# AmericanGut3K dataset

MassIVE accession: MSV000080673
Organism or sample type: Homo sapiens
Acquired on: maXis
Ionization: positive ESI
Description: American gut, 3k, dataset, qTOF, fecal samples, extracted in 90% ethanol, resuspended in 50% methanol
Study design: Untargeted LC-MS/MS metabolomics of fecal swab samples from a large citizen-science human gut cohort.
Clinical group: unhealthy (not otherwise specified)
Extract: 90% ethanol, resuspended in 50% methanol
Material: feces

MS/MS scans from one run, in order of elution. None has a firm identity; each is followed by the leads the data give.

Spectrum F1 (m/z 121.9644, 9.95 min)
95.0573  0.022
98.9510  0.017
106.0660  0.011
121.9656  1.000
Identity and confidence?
Likely inorganic or metal-containing ion. A better scan would help confirm this. Estimated probability 0.65.

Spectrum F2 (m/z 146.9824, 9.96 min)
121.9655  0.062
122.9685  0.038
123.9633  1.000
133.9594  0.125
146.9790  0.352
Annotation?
Likely inorganic or metal-containing ion. Estimated probability 0.80.

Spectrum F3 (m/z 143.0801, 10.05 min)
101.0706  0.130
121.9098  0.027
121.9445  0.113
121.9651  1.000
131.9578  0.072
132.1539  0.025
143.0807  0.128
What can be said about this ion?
Neutral losses: C2H2O to 101.0706. By mass alone: 101.0706 C4H9N2O+.

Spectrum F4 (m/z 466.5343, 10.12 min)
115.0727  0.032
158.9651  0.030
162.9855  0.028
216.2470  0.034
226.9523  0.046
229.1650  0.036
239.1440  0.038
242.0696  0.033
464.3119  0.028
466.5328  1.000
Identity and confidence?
Ion formula probably C32H68N+.

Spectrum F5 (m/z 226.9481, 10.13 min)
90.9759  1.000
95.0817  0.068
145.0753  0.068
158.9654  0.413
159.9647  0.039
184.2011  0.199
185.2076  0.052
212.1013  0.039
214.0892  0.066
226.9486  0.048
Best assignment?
Likely inorganic or metal-containing ion. A better scan would help confirm this. Estimated probability 0.60.

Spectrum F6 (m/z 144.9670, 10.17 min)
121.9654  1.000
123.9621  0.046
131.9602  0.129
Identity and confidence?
Likely inorganic or metal-containing ion. Estimated probability 0.80.

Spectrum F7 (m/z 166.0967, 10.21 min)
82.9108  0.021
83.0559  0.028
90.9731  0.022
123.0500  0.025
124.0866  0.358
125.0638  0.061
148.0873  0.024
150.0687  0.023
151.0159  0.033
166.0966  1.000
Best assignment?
C8H12N3O+; most likely C8H11N3O as [M+H]+. No structure assigned. Likely class: Organonitrogen compounds. A better scan would help confirm this. Estimated probability 0.87.
Fragment ions: 166.0966 C8H12N3O+ (precursor) | 148.0873 C8H10N3+ (H2O lost) | 124.0866 C6H10N3+ (C2H2O lost)

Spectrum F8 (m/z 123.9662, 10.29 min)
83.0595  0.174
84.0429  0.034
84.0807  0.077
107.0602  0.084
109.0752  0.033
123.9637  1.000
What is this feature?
Not annotated.
